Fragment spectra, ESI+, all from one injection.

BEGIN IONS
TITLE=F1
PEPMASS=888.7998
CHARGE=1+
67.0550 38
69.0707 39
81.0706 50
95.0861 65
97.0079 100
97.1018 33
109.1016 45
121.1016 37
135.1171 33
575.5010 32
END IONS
Ion formula probably C56H106NO6+. A better scan would help confirm this. It comes off at 20.1 min. Collision energy 27.5.
Annotated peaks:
  m/z 67.0550 C5H7+
  m/z 69.0707 C5H9+
  m/z 81.0706 C6H9+
  m/z 95.0861 C7H11+
  m/z 97.1018 C7H13+
  m/z 109.1016 C8H13+
  m/z 121.1016 C9H13+
  m/z 135.1171 C10H15+

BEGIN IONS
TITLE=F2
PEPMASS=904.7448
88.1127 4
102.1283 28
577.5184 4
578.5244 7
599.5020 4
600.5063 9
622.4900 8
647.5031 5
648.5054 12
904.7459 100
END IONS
Ion formula C57H100NaO6+; adduct and structure open. The selected precursor is its M+1 isotope peak. The spectrum may be mixed. It comes off at 20.1 min. Collision energy 27.5.

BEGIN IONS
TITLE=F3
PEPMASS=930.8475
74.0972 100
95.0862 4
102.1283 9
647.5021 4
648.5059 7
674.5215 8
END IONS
Fragments with one fitting formula: 102.1283 C6H16N+, 74.0972 C4H12N+. The spectrum may be mixed. It comes off at 20.1 min. Collision energy 27.5.

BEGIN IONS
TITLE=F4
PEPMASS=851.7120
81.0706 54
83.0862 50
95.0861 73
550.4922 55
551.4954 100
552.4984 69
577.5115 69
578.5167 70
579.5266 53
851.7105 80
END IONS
Ion formula probably C53H96NaO6+. A better scan would help confirm this. The spectrum may be mixed. It comes off at 20.2 min. Collision energy 27.5.

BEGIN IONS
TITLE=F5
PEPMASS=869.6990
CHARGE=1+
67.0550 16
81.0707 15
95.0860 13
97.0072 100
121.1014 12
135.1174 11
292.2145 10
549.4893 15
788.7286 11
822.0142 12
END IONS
Ion formula C53H98KO6+; adduct and structure open. This ion alone may not settle the call. It comes off at 20.2 min. Collision energy 27.5.

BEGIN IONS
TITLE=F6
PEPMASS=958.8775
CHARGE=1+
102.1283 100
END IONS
Ion formula probably C61H116NO6+. A better scan would help confirm this. It comes off at 20.2 min. Collision energy 27.5.

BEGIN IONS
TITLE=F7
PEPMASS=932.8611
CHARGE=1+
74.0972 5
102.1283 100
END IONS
Ion formula probably C59H114NO6+. A better scan would help confirm this. It comes off at 20.2 min. Collision energy 27.5.

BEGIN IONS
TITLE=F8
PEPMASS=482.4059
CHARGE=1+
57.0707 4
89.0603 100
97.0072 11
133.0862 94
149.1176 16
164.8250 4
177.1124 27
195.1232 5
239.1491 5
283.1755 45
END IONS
Likely formula C25H52O7 ([M+NH4]+, ion C25H56NO7+). Class: Organooxygen compounds. It comes off at 20.3 min. Collision energy 27.5.
Annotated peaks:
  m/z 57.0707 C4H9+
  m/z 149.1176 C7H17O3+
  m/z 195.1232 C8H19O5+
  m/z 239.1491 C10H23O6+
  m/z 283.1755 C12H27O7+
Structure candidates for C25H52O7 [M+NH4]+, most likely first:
  CCCCCCCCCCCCCOCCOCCOCCOCCOCCOCCO (0.27)
  CCCCCCCCCCCC(C)OCCOCCOCCOCCOCCOCCO (in silico) (0.08)
  other (0.65)

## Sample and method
Organism: Homo sapiens
MS platform: Thermo Q Exactive Orbitrap
Preparation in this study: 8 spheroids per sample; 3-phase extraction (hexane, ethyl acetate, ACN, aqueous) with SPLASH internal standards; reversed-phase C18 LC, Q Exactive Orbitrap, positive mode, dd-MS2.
Extract: hexane phase
Time: day 12
Material: Adipocyte spheroids
Method: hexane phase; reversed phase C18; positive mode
Strain: TERT-hWA
Treatment: adipogenic differentiation cocktail
Dataset: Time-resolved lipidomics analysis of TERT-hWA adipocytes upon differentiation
